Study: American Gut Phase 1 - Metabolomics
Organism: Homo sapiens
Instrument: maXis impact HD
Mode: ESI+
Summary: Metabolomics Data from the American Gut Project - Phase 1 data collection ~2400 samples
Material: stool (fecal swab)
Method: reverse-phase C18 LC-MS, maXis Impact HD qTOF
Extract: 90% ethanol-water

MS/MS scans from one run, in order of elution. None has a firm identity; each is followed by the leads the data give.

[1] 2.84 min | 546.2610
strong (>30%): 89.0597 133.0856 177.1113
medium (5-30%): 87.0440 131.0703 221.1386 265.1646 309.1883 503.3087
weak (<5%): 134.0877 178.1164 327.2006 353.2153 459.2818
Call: Small ions: 133.0856 C6H13O3+, 131.0703 C6H11O3+, 89.0597 C4H9O2+, 87.0440 C4H7O2+.

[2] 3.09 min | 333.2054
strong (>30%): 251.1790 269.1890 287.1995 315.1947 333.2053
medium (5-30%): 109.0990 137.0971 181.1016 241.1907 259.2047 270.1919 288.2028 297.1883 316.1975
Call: Neutral losses: H2O to 315.1947, CH2O2 to 287.1995, CH2O2 + H2O to 269.1890, C2H2O3 to 259.2047. Candidate ion formulas, none certain: C20H29O4+, score 0.95. The first would be C20H28O4 as [M+H]+. Assuming C20H29O4+: main product ions: 315.1947 C20H27O3+, 287.1995 C19H27O2+, 269.1890 C19H25O+, 259.2047 C18H27O+, 251.1790 C19H23+, 181.1016 C14H13+.

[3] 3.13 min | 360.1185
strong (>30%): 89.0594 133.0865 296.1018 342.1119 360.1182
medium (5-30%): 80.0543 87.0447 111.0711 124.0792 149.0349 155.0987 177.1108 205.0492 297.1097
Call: Neutral losses: CH2O2 + H2O to 296.1018. Small ions: 89.0594 C4H9O2+.

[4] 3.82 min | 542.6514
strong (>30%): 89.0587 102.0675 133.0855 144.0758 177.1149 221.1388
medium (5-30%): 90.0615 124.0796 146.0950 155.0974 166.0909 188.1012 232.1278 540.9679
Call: Small ions: 144.0758 C5H10N3O2+, 133.0855 C6H13O3+.

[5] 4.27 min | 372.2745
strong (>30%): 172.1324 [C9H18NO2+]
medium (5-30%): 93.0712 102.0192 [C3H4NO3+] 119.0826 126.1285 165.1268 [C11H17O+] 174.9613 231.1375 287.9443 295.1532 308.0422 340.4006 349.9238 372.2709 [C20H38NO5+ (precursor)]
Call: Best ion formula, uncertain: C20H38NO5+. (p = 0.66)

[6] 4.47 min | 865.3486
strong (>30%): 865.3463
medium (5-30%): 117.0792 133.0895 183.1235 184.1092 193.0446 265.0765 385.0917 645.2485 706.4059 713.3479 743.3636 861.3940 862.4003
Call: Unassigned.

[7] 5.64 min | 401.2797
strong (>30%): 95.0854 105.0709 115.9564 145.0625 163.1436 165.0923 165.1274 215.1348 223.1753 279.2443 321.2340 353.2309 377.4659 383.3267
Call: Small ions: 165.1274 C11H17O+, 163.1436 C7H19N2O2+, 95.0854 C7H11+.

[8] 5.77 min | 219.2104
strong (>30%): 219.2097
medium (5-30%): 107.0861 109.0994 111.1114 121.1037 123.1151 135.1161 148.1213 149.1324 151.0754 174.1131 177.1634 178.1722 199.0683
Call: Ion formula C16H27+; adduct and structure open.

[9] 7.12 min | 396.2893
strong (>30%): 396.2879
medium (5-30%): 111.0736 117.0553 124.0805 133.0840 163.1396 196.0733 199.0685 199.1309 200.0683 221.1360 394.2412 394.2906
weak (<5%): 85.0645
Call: Small ions: 85.0645 C5H9O+.

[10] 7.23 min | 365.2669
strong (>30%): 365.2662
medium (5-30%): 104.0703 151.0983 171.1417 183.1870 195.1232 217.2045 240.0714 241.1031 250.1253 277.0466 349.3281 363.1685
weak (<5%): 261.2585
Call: Ion formula C20H38NaO4+; adduct and structure open. This ion alone may not settle the call.

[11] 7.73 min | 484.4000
strong (>30%): 132.1013 [C6H14NO2+] 396.3473 [C24H46NO3+] 397.3483
medium (5-30%): 86.0968 [C5H12N+] 87.0987 89.0581 133.1009 [C10H13+] 137.1354 206.1184 464.2877 481.3491 481.3830 482.3580 482.4018
Call: Best ion formula, uncertain: C28H54NO5+. (p = 0.53)

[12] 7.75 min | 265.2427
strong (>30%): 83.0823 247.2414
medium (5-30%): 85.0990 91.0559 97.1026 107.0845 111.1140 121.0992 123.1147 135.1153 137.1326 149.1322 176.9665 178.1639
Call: Unknown.

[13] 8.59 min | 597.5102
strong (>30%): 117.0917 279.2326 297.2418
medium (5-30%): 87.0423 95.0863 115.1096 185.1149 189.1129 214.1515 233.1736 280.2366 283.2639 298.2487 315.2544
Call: Best ion formula, uncertain: C36H69O6+. This scan alone may not settle the call.

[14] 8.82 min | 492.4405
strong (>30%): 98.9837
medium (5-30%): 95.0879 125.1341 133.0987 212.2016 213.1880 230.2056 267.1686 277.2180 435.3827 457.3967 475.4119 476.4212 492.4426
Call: Best ion formula, uncertain: C31H58NO3+. Much of the strong signal is not assigned to this ion.

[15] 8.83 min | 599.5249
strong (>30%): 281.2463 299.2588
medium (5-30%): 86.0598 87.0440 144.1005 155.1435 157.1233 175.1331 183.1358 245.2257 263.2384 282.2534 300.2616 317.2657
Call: Small ions: 87.0440 C4H7O2+, 86.0598 C4H8NO+.

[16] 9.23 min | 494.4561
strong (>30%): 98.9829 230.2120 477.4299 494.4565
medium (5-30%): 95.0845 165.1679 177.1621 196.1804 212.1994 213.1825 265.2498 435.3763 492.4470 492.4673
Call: Best ion formula, uncertain: C31H60NO3+.

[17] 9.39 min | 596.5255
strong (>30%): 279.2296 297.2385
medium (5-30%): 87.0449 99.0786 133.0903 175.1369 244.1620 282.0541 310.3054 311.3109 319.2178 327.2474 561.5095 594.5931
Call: Best ion formula, uncertain: C36H70NO5+. This spectrum alone may not be enough to confirm it.

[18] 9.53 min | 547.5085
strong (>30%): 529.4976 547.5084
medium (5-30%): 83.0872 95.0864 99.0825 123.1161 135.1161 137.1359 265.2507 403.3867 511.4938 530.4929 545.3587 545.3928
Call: Ion formula C36H67O3+; adduct and structure open.

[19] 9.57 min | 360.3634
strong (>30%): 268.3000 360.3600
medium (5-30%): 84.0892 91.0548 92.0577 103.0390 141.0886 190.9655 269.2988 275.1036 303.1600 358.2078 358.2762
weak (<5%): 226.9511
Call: Tentatively Cetalkonium, CCCCCCCCCCCCCCCC[N+](C)(C)Cc1ccccc1 or a related isomer (C25H46N, [M]+).

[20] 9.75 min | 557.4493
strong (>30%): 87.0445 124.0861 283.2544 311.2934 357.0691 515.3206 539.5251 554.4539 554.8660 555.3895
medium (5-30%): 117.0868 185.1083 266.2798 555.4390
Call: Small ions: 124.0861 C6H10N3+.

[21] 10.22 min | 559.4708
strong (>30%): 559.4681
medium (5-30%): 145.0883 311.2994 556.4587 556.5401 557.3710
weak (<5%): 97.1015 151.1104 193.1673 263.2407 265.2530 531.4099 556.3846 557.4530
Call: Ion formula C34H64NaO4+; adduct and structure open. This ion alone may not settle the call.

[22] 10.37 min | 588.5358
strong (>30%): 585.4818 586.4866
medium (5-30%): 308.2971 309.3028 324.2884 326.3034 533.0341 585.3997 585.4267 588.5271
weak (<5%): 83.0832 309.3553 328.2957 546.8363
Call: Best ion formula, uncertain: C38H70NO3+. This scan alone may not settle the call. Much of the strong signal is not assigned to this ion.
